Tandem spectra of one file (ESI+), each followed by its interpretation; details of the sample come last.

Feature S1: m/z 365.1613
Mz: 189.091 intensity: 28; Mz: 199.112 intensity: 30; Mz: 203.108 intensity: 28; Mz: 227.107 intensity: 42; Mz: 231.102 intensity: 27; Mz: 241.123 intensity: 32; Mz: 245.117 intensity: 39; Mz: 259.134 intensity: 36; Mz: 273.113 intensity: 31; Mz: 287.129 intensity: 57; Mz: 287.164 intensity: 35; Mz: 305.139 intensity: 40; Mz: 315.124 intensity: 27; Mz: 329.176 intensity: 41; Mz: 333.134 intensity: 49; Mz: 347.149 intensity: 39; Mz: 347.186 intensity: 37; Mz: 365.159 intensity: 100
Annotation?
C19H25O7+; most likely C19H24O7 as [M+H]+. No structure assigned. Retention 254 s.
Peak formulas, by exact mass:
- 189.091: C12H13O2+
- 199.112: C14H15O+
- 203.108: C13H15O2+
- 227.107: C15H15O2+
- 231.102: C14H15O3+
- 241.123: C16H17O2+
- 245.117: C15H17O3+
- 259.134: C16H19O3+
- 273.113: C16H17O4+ (loss of C3H8O3)
- 287.129: C17H19O4+ (loss of C2H6O3)
- 287.164: C18H23O3+ (loss of CH2O4)
- 305.139: C17H21O5+ (loss of C2H4O2)
- 315.124: C18H19O5+ (loss of CH6O2)
- 333.134: C18H21O6+ (loss of CH4O)
- 347.149: C19H23O6+ (loss of H2O)
- 365.159: precursor

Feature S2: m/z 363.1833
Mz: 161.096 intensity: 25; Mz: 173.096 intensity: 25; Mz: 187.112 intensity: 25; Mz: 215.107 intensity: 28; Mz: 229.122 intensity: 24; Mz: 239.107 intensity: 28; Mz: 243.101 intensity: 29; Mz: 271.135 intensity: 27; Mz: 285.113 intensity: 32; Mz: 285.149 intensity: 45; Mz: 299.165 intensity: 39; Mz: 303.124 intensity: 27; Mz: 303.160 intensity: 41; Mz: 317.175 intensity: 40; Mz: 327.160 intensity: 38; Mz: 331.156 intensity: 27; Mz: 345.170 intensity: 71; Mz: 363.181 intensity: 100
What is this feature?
Tentative composition C20H27O6+. This scan alone may not settle the call. Retention 254 s.
Peak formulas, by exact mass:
- 161.096: C11H13O+
- 173.096: C12H13O+
- 187.112: C13H15O+
- 215.107: C14H15O2+
- 229.122: C15H17O2+
- 243.101: C15H15O3+
- 271.135: C17H19O3+ (loss of C3H8O3)
- 285.113: C17H17O4+ (loss of C3H10O2)
- 285.149: C18H21O3+ (loss of C2H6O3)
- 299.165: C19H23O3+ (loss of CH2O2 + H2O)
- 303.124: C17H19O5+ (loss of C3H8O)
- 303.160: C18H23O4+ (loss of C2H4O2)
- 317.175: C19H25O4+ (loss of CH2O2)
- 327.160: C20H23O4+ (loss of 2 H2O)
- 331.156: C19H23O5+ (loss of CH4O)
- 345.170: C20H25O5+ (loss of H2O)
- 363.181: precursor

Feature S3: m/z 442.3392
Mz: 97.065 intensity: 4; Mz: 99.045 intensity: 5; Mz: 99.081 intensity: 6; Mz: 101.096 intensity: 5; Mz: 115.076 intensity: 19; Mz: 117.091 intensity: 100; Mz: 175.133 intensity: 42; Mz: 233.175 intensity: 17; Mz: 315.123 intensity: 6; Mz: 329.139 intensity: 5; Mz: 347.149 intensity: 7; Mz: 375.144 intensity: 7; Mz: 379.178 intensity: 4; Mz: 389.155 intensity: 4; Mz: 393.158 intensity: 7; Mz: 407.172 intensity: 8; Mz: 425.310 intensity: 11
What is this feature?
[M+NH4]+ of C21H44O8; best candidate, uncertain: PPG (7), CC(O)COC(C)COC(C)COC(C)COC(C)COC(C)COC(C)CO. Class: Organooxygen compounds. Retention 257 s.
Structure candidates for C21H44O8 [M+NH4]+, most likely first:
- PPG (7), CC(O)COC(C)COC(C)COC(C)COC(C)COC(C)COC(C)CO: 64%
- CC(O)COCC(C)OCC(C)OCC(C)OCC(C)OCC(C)OCC(C)O: 4%
- something else: 32%
Peak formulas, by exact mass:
- 97.065: C6H9O+
- 99.045: C5H7O2+
- 99.081: C6H11O+
- 101.096: C6H13O+
- 115.076: C6H11O2+
- 117.091: C6H13O2+
- 175.133: C9H19O3+
- 233.175: C12H25O4+
- 425.310: C21H45O8+ (loss of NH3)

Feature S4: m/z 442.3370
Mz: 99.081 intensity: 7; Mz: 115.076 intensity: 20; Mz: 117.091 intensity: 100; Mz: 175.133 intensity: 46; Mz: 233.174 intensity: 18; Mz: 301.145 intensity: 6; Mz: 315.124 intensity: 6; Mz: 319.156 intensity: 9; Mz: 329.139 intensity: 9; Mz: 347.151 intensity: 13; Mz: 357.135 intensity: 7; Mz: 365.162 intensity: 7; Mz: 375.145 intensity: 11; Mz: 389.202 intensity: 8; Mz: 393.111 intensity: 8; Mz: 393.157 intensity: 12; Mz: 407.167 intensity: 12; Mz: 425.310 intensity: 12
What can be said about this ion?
[M+NH4]+ of C21H44O8; probably PPG (7), CC(O)COC(C)COC(C)COC(C)COC(C)COC(C)COC(C)CO or a near isomer. Class: Organooxygen compounds. Retention 257 s.
Structure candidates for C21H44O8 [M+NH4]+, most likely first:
- PPG (7), CC(O)COC(C)COC(C)COC(C)COC(C)COC(C)COC(C)CO: 10%
- something else: 90%
Peak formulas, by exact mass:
- 99.081: C6H11O+
- 115.076: C6H11O2+
- 117.091: C6H13O2+
- 175.133: C9H19O3+
- 233.174: C12H25O4+
- 425.310: C21H45O8+ (loss of NH3)

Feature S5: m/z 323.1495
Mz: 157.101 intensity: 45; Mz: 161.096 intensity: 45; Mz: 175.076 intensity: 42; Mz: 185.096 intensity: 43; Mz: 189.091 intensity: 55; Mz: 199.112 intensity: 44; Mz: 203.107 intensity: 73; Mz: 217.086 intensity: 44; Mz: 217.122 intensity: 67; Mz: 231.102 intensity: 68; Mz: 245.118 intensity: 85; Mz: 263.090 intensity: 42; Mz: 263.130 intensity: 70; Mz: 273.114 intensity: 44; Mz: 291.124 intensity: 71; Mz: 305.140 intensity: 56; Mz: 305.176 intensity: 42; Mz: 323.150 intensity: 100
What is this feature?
C17H23O6+; most likely C17H22O6 as [M+H]+. No structure assigned. Retention 258 s.
Peak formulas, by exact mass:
- 157.101: C12H13+
- 161.096: C11H13O+
- 175.076: C11H11O2+
- 185.096: C13H13O+
- 189.091: C12H13O2+
- 199.112: C14H15O+
- 203.107: C13H15O2+
- 217.086: C13H13O3+
- 217.122: C14H17O2+
- 231.102: C14H15O3+ (loss of C3H8O3)
- 245.118: C15H17O3+ (loss of C2H6O3)
- 263.130: C15H19O4+ (loss of C2H4O2)
- 273.114: C16H17O4+ (loss of CH6O2)
- 291.124: C16H19O5+ (loss of CH4O)
- 305.140: C17H21O5+ (loss of H2O)
- 323.150: precursor

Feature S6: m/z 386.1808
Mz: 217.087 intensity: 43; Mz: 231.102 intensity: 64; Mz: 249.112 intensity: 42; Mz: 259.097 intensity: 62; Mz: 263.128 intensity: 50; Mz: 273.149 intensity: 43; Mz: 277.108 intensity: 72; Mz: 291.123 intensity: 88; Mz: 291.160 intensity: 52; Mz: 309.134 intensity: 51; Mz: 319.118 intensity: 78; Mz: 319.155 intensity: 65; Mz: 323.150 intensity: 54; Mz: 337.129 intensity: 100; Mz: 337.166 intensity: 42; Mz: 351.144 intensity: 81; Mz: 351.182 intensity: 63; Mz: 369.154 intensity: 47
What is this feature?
C18H28NO8+; most likely C18H24O8 as [M+NH4]+. No structure assigned. This scan alone may not settle the call. Retention 258 s.
Peak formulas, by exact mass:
- 249.112: C14H17O4+
- 259.097: C15H15O4+
- 263.128: C15H19O4+
- 273.149: C17H21O3+
- 277.108: C15H17O5+
- 291.123: C16H19O5+ (loss of C2H9NO3)
- 291.160: C17H23O4+ (loss of CH5NO4)
- 309.134: C16H21O6+ (loss of C2H7NO2)
- 319.118: C17H19O6+ (loss of CH9NO2)
- 323.150: C17H23O6+ (loss of CH5NO2)
- 337.129: C17H21O7+ (loss of CH7NO)
- 351.144: C18H23O7+ (loss of H2O + NH3)
- 369.154: C18H25O8+ (loss of NH3)

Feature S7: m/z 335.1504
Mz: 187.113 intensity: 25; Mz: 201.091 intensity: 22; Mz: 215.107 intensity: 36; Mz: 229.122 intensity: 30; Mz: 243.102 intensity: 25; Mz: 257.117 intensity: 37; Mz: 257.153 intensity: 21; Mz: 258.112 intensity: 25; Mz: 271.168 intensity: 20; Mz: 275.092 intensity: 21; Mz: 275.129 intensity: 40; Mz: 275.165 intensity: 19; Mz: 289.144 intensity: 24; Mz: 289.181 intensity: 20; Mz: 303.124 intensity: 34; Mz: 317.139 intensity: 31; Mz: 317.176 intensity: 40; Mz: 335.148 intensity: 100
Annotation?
Ion formula C18H23O6+; adduct and structure open. Retention 259 s.
Peak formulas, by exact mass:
- 187.113: C13H15O+
- 201.091: C13H13O2+
- 215.107: C14H15O2+
- 229.122: C15H17O2+
- 243.102: C15H15O3+ (loss of C3H8O3)
- 257.117: C16H17O3+ (loss of C2H6O3)
- 258.112: C12H18O6+•
- 275.092: C15H15O5+ (loss of C3H8O)
- 275.129: C16H19O4+ (loss of C2H4O2)
- 289.144: C17H21O4+ (loss of CH2O2)
- 303.124: C17H19O5+ (loss of CH4O)
- 317.139: C18H21O5+ (loss of H2O)
- 335.148: precursor

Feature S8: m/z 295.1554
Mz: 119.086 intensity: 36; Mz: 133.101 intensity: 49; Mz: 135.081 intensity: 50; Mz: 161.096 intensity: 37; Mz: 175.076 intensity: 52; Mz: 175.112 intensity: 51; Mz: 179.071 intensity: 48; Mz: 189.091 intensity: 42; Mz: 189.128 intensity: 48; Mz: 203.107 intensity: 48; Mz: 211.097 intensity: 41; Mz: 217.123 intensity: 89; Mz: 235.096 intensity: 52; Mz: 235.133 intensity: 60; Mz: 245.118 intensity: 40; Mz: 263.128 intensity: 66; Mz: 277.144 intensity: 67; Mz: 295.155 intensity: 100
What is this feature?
C16H23O5+; most likely C16H22O5 as [M+H]+. No structure assigned. Retention 259 s.
Peak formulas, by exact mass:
- 119.086: C9H11+
- 133.101: C10H13+
- 135.081: C9H11O+
- 161.096: C11H13O+
- 175.076: C11H11O2+
- 175.112: C12H15O+
- 179.071: C10H11O3+
- 189.091: C12H13O2+
- 189.128: C13H17O+
- 203.107: C13H15O2+ (loss of C3H8O3)
- 211.097: C11H15O4+ (loss of C5H8O)
- 217.123: C14H17O2+ (loss of C2H6O3)
- 235.096: C13H15O4+ (loss of C3H8O)
- 235.133: C14H19O3+ (loss of C2H4O2)
- 245.118: C15H17O3+ (loss of CH6O2)
- 263.128: C15H19O4+ (loss of CH4O)
- 277.144: C16H21O4+ (loss of H2O)
- 295.155: precursor

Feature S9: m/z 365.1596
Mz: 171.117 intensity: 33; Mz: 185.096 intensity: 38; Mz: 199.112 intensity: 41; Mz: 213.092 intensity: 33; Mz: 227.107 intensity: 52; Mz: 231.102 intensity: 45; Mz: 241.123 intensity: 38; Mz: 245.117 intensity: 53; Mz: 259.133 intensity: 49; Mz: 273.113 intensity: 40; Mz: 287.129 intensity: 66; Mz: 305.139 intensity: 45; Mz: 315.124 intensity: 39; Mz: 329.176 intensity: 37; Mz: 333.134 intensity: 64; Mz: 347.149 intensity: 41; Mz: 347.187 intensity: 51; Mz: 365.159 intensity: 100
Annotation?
C19H25O7+; most likely C19H24O7 as [M+H]+. No structure assigned. Retention 260 s.
Peak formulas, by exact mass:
- 171.117: C13H15+
- 185.096: C13H13O+
- 199.112: C14H15O+
- 213.092: C14H13O2+
- 227.107: C15H15O2+
- 231.102: C14H15O3+
- 241.123: C16H17O2+
- 245.117: C15H17O3+
- 259.133: C16H19O3+
- 273.113: C16H17O4+ (loss of C3H8O3)
- 287.129: C17H19O4+ (loss of C2H6O3)
- 305.139: C17H21O5+ (loss of C2H4O2)
- 315.124: C18H19O5+ (loss of CH6O2)
- 333.134: C18H21O6+ (loss of CH4O)
- 347.149: C19H23O6+ (loss of H2O)
- 365.159: precursor

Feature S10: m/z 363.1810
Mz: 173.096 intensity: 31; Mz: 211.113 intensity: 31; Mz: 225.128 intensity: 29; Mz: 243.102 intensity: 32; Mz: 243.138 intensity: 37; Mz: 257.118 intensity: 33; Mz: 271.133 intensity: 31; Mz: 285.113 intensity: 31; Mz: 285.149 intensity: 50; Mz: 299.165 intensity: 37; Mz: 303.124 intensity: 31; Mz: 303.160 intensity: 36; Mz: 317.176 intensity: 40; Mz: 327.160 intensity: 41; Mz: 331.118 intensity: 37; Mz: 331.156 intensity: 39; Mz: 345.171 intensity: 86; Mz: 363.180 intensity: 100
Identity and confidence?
C20H27O6+; most likely C20H26O6 as [M+H]+. No structure assigned. Retention 261 s.
Peak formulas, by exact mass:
- 173.096: C12H13O+
- 211.113: C15H15O+
- 225.128: C16H17O+
- 243.102: C15H15O3+
- 243.138: C16H19O2+
- 257.118: C16H17O3+
- 271.133: C17H19O3+ (loss of C3H8O3)
- 285.113: C17H17O4+ (loss of C3H10O2)
- 285.149: C18H21O3+ (loss of C2H6O3)
- 299.165: C19H23O3+ (loss of CH2O2 + H2O)
- 303.124: C17H19O5+ (loss of C3H8O)
- 303.160: C18H23O4+ (loss of C2H4O2)
- 317.176: C19H25O4+ (loss of CH2O2)
- 327.160: C20H23O4+ (loss of 2 H2O)
- 331.156: C19H23O5+ (loss of CH4O)
- 345.171: C20H25O5+ (loss of H2O)
- 363.180: precursor

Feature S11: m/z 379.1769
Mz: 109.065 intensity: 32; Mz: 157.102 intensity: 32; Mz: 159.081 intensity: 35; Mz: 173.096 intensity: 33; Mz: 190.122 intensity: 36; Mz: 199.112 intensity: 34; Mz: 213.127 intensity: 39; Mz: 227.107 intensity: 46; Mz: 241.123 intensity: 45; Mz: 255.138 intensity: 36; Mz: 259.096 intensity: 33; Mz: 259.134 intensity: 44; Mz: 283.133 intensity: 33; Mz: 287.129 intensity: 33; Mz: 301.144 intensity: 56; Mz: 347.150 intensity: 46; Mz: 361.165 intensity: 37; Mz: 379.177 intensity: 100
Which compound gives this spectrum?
C20H27O7+; most likely C20H26O7 as [M+H]+. No structure assigned. Retention 266 s.
Peak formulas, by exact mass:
- 109.065: C7H9O+
- 157.102: C12H13+
- 159.081: C11H11O+
- 173.096: C12H13O+
- 199.112: C14H15O+
- 213.127: C15H17O+
- 227.107: C15H15O2+
- 241.123: C16H17O2+
- 255.138: C17H19O2+
- 259.096: C15H15O4+
- 259.134: C16H19O3+
- 283.133: C18H19O3+ (loss of C2H8O4)
- 287.129: C17H19O4+ (loss of C3H8O3)
- 301.144: C18H21O4+ (loss of C2H6O3)
- 347.150: C19H23O6+ (loss of CH4O)
- 361.165: C20H25O6+ (loss of H2O)
- 379.177: precursor

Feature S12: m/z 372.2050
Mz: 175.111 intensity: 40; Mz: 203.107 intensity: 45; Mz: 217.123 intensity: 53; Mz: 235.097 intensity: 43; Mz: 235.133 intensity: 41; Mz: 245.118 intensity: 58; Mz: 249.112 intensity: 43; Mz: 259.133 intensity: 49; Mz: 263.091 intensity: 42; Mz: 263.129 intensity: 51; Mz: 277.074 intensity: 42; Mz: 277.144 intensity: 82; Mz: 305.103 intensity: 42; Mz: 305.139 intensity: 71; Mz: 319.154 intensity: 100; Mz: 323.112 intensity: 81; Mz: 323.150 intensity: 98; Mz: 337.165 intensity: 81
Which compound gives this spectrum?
Reads as calcium adduct ion (CaC17H34NO5+). Retention 266 s.

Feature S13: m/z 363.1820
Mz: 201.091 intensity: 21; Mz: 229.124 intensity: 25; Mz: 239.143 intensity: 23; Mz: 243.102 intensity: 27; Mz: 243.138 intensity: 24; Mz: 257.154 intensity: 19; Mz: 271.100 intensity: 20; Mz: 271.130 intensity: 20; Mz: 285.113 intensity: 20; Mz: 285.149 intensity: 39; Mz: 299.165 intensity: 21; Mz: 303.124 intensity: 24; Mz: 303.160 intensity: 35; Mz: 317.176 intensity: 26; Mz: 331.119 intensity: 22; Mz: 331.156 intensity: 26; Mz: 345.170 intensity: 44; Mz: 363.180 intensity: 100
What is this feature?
C20H27O6+; most likely C20H26O6 as [M+H]+. No structure assigned. Retention 266 s.
Peak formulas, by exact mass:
- 201.091: C13H13O2+
- 229.124: C15H17O2+
- 239.143: C17H19O+
- 243.102: C15H15O3+
- 243.138: C16H19O2+
- 257.154: C17H21O2+
- 285.113: C17H17O4+ (loss of C3H10O2)
- 285.149: C18H21O3+ (loss of C2H6O3)
- 299.165: C19H23O3+ (loss of CH2O2 + H2O)
- 303.124: C17H19O5+ (loss of C3H8O)
- 303.160: C18H23O4+ (loss of C2H4O2)
- 317.176: C19H25O4+ (loss of CH2O2)
- 331.156: C19H23O5+ (loss of CH4O)
- 345.170: C20H25O5+ (loss of H2O)
- 363.180: precursor

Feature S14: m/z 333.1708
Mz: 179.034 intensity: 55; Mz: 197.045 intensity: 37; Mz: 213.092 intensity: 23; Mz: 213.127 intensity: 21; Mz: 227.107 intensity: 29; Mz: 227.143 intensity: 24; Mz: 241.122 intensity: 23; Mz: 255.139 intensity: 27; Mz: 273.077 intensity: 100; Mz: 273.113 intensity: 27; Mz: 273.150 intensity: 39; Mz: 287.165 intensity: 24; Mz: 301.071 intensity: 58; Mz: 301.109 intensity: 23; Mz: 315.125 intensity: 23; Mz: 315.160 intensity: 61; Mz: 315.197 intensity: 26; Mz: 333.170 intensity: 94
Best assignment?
Likely metal adduct ion. Retention 266 s.

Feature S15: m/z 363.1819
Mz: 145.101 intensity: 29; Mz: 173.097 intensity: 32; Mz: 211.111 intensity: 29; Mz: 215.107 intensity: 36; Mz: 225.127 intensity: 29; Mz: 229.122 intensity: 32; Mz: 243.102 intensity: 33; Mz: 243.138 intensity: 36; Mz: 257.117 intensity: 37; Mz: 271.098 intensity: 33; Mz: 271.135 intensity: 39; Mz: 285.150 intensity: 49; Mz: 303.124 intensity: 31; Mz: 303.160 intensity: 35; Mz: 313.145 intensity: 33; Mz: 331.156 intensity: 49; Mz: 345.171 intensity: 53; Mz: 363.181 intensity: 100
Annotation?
C20H27O6+; most likely C20H26O6 as [M+H]+. No structure assigned. Retention 273 s.
Peak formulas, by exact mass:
- 145.101: C11H13+
- 173.097: C12H13O+
- 215.107: C14H15O2+
- 225.127: C16H17O+
- 229.122: C15H17O2+
- 243.102: C15H15O3+
- 243.138: C16H19O2+
- 257.117: C16H17O3+
- 271.135: C17H19O3+ (loss of C3H8O3)
- 285.150: C18H21O3+ (loss of C2H6O3)
- 303.124: C17H19O5+ (loss of C3H8O)
- 303.160: C18H23O4+ (loss of C2H4O2)
- 313.145: C19H21O4+ (loss of CH6O2)
- 331.156: C19H23O5+ (loss of CH4O)
- 345.171: C20H25O5+ (loss of H2O)
- 363.181: precursor

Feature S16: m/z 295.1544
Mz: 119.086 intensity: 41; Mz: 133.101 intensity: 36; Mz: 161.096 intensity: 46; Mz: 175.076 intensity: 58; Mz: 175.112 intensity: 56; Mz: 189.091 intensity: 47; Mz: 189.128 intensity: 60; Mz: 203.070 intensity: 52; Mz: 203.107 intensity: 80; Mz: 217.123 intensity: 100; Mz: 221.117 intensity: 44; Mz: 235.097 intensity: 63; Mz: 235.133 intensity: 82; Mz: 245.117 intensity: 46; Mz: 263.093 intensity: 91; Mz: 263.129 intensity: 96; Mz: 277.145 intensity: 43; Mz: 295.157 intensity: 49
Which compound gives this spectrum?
C16H23O5+; most likely C16H22O5 as [M+H]+. No structure assigned. Retention 274 s.
Peak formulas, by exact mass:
- 119.086: C9H11+
- 133.101: C10H13+
- 161.096: C11H13O+
- 175.076: C11H11O2+
- 175.112: C12H15O+
- 189.091: C12H13O2+
- 189.128: C13H17O+
- 203.107: C13H15O2+ (loss of C3H8O3)
- 217.123: C14H17O2+ (loss of C2H6O3)
- 221.117: C13H17O3+ (loss of C3H6O2)
- 235.097: C13H15O4+ (loss of C3H8O)
- 235.133: C14H19O3+ (loss of C2H4O2)
- 245.117: C15H17O3+ (loss of CH6O2)
- 263.129: C15H19O4+ (loss of CH4O)
- 277.145: C16H21O4+ (loss of H2O)
- 295.157: precursor

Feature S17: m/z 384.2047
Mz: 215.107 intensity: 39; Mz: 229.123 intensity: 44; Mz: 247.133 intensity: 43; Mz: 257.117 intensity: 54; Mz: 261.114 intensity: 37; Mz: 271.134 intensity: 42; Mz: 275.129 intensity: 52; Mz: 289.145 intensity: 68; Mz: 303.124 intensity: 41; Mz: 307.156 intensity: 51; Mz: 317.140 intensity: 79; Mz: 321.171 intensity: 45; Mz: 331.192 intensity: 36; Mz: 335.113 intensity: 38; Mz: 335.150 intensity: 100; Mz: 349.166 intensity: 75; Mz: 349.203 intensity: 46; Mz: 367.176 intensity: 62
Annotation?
Likely metal adduct ion. Retention 275 s.

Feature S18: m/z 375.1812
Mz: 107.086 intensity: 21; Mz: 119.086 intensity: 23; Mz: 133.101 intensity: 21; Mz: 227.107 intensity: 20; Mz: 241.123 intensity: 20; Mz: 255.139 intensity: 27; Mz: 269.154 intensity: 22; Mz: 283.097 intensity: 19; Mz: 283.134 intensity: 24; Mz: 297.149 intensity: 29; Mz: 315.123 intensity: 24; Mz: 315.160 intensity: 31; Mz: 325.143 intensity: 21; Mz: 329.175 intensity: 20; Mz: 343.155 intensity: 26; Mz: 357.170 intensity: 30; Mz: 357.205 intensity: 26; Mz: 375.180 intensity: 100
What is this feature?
C21H27O6+; most likely C21H26O6 as [M+H]+. No structure assigned. Class: Prenol lipids. Retention 275 s.
Peak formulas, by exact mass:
- 107.086: C8H11+
- 119.086: C9H11+
- 133.101: C10H13+
- 227.107: C15H15O2+
- 241.123: C16H17O2+
- 255.139: C17H19O2+
- 269.154: C18H21O2+
- 283.134: C18H19O3+ (loss of C3H8O3)
- 297.149: C19H21O3+ (loss of C2H6O3)
- 315.123: C18H19O5+ (loss of C3H8O)
- 315.160: C19H23O4+ (loss of C2H4O2)
- 325.143: C20H21O4+ (loss of CH6O2)
- 329.175: C20H25O4+ (loss of CH2O2)
- 343.155: C20H23O5+ (loss of CH4O)
- 357.170: C21H25O5+ (loss of H2O)
- 375.180: precursor

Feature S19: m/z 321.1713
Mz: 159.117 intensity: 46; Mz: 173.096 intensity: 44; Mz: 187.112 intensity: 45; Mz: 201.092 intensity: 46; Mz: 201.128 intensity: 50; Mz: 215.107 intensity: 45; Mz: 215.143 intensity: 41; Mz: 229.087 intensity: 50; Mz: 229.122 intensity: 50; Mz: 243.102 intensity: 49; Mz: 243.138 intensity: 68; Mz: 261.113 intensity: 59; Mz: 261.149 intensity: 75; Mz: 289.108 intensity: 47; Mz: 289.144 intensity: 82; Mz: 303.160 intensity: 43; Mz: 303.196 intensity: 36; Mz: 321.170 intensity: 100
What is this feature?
C18H25O5+; most likely C18H24O5 as [M+H]+. No structure assigned. Retention 282 s.
Peak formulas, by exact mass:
- 159.117: C12H15+
- 173.096: C12H13O+
- 187.112: C13H15O+
- 201.092: C13H13O2+
- 201.128: C14H17O+
- 215.107: C14H15O2+
- 215.143: C15H19O+
- 229.122: C15H17O2+ (loss of C3H8O3)
- 243.102: C15H15O3+ (loss of C3H10O2)
- 243.138: C16H19O2+ (loss of C2H6O3)
- 261.113: C15H17O4+ (loss of C3H8O)
- 261.149: C16H21O3+ (loss of C2H4O2)
- 289.144: C17H21O4+ (loss of CH4O)
- 303.160: C18H23O4+ (loss of H2O)
- 321.170: precursor

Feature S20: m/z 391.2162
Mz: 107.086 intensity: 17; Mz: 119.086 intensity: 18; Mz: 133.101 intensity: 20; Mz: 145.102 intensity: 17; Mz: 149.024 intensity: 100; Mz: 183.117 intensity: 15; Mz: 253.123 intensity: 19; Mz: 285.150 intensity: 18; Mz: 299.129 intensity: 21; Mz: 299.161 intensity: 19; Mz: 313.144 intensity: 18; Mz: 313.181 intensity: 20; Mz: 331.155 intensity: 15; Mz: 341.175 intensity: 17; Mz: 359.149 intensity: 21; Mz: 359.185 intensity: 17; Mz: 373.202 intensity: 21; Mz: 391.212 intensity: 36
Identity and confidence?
Small ions: 145.102 C11H13+, 133.101 C10H13+, 119.086 C9H11+, 107.086 C8H11+. Retention 287 s.

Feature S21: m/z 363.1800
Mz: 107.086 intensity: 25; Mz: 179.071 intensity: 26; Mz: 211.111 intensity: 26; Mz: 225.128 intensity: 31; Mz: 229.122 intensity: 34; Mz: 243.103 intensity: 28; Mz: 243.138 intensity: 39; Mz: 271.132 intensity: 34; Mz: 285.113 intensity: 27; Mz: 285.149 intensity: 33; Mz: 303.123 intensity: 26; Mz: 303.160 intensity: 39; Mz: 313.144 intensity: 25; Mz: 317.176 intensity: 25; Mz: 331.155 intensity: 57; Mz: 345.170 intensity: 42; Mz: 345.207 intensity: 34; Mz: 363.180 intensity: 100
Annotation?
C20H27O6+; most likely C20H26O6 as [M+H]+. No structure assigned. Retention 288 s.
Peak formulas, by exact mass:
- 107.086: C8H11+
- 179.071: C10H11O3+
- 211.111: C15H15O+
- 225.128: C16H17O+
- 229.122: C15H17O2+
- 243.103: C15H15O3+
- 243.138: C16H19O2+
- 271.132: C17H19O3+ (loss of C3H8O3)
- 285.113: C17H17O4+ (loss of C3H10O2)
- 285.149: C18H21O3+ (loss of C2H6O3)
- 303.123: C17H19O5+ (loss of C3H8O)
- 303.160: C18H23O4+ (loss of C2H4O2)
- 313.144: C19H21O4+ (loss of CH6O2)
- 317.176: C19H25O4+ (loss of CH2O2)
- 331.155: C19H23O5+ (loss of CH4O)
- 345.170: C20H25O5+ (loss of H2O)
- 363.180: precursor

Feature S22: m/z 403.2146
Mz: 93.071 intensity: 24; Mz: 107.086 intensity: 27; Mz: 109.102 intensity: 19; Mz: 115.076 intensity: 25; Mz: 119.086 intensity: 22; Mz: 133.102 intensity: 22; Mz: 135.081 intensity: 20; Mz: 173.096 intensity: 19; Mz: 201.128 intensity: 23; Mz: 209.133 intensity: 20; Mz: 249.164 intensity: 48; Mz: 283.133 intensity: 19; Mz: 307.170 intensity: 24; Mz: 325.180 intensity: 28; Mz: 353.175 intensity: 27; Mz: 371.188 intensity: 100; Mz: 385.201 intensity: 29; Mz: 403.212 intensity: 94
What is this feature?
Tentative composition C23H31O6+. This scan alone may not settle the call. Retention 290 s.
Peak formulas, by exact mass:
- 93.071: C7H9+
- 107.086: C8H11+
- 109.102: C8H13+
- 115.076: C6H11O2+
- 119.086: C9H11+
- 133.102: C10H13+
- 135.081: C9H11O+
- 173.096: C12H13O+
- 201.128: C14H17O+
- 209.133: C16H17+
- 249.164: C19H21+
- 283.133: C18H19O3+
- 307.170: C21H23O2+ (loss of C2H8O4)
- 325.180: C21H25O3+ (loss of C2H6O3)
- 353.175: C22H25O4+ (loss of CH6O2)
- 371.188: C22H27O5+ (loss of CH4O)
- 385.201: C23H29O5+ (loss of H2O)
- 403.212: precursor

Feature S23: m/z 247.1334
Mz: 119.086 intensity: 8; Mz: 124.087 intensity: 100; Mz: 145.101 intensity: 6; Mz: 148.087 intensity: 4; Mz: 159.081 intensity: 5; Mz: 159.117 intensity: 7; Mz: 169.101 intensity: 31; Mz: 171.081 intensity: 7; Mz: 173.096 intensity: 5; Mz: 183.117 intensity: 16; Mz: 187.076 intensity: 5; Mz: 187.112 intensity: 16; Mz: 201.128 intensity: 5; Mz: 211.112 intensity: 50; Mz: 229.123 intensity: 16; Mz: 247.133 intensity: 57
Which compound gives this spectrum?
Ion formula C15H19O3+; adduct and structure open. Retention 293 s.
Peak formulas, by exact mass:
- 119.086: C9H11+
- 145.101: C11H13+
- 159.081: C11H11O+ (loss of C4H8O2)
- 159.117: C12H15+ (loss of C3H4O3)
- 169.101: C13H13+ (loss of C2H6O3)
- 171.081: C12H11O+ (loss of C3H8O2)
- 173.096: C12H13O+ (loss of C3H6O2)
- 183.117: C14H15+ (loss of CH2O2 + H2O)
- 187.076: C12H11O2+ (loss of C3H8O)
- 187.112: C13H15O+ (loss of C2H4O2)
- 201.128: C14H17O+ (loss of CH2O2)
- 211.112: C15H15O+ (loss of 2 H2O)
- 229.123: C15H17O2+ (loss of H2O)
- 247.133: precursor

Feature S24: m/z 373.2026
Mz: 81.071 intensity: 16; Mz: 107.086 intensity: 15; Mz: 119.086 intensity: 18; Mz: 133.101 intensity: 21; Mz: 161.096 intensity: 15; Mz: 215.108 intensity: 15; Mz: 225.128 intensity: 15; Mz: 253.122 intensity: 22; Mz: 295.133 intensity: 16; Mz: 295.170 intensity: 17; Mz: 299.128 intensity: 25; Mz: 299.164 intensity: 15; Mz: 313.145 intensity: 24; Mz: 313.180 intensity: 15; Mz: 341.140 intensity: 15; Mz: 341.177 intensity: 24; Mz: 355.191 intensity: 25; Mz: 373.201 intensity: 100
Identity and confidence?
Tentative composition C22H29O5+. Retention 295 s.
Structure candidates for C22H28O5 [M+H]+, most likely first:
- meprednisone, CC1CC2C3CCC4=CC(=O)C=CC4(C)C3C(=O)CC2(C)C1(O)C(=O)CO: 25%
- something else: 75%
Peak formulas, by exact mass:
- 81.071: C6H9+
- 107.086: C8H11+
- 119.086: C9H11+
- 133.101: C10H13+
- 161.096: C11H13O+
- 215.108: C14H15O2+
- 225.128: C16H17O+
- 253.122: C17H17O2+
- 295.133: C19H19O3+ (loss of C3H10O2)
- 295.170: C20H23O2+ (loss of C2H6O3)
- 299.128: C18H19O4+ (loss of C4H10O)
- 299.164: C19H23O3+ (loss of C3H6O2)
- 313.145: C19H21O4+ (loss of C3H8O)
- 313.180: C20H25O3+ (loss of C2H4O2)
- 341.177: C21H25O4+ (loss of CH4O)
- 355.191: C22H27O4+ (loss of H2O)
- 373.201: precursor

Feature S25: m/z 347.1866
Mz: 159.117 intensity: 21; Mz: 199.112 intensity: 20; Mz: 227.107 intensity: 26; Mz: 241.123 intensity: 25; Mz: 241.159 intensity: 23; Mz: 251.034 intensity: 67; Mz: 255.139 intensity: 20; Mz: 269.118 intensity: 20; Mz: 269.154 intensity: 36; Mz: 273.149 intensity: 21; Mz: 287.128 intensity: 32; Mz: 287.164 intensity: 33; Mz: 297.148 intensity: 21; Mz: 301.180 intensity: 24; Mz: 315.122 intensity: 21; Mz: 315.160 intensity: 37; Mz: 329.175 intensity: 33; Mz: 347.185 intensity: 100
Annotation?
Ion formula C20H27O5+; adduct and structure open. Retention 296 s.
Peak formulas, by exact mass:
- 159.117: C12H15+
- 199.112: C14H15O+
- 227.107: C15H15O2+
- 241.123: C16H17O2+
- 241.159: C17H21O+
- 255.139: C17H19O2+ (loss of C3H8O3)
- 269.118: C17H17O3+ (loss of C3H10O2)
- 269.154: C18H21O2+ (loss of C2H6O3)
- 273.149: C17H21O3+ (loss of C3H6O2)
- 287.128: C17H19O4+ (loss of C3H8O)
- 287.164: C18H23O3+ (loss of C2H4O2)
- 297.148: C19H21O3+ (loss of CH6O2)
- 301.180: C19H25O3+ (loss of CH2O2)
- 315.160: C19H23O4+ (loss of CH4O)
- 329.175: C20H25O4+ (loss of H2O)
- 347.185: precursor

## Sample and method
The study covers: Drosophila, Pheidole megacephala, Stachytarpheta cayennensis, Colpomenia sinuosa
Instrument: Q Exactive
Sample: extract: methanol (100%); method: C18 reverse phase, positive mode, Q Exactive; material: seawater dissolved organic matter; latitude and longitude as deposited: 21.63 N, 158.05 W
Data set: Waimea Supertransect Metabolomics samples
